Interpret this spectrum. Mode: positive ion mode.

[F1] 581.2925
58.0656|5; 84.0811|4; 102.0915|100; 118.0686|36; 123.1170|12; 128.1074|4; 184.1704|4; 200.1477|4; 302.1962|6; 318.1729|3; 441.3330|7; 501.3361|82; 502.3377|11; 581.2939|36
Best ion formula, uncertain: C24H42N6NaO9+. This ion alone may not settle the call. RT = 1.8 min

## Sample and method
Source given for the study: environmental samples
MS platform: Q Exactive
Study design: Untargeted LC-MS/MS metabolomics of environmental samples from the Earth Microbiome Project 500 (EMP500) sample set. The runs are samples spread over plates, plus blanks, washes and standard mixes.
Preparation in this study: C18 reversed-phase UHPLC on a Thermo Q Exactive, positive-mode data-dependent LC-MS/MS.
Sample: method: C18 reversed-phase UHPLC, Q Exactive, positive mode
Title: EMP 500 Metabolomics
Keywords: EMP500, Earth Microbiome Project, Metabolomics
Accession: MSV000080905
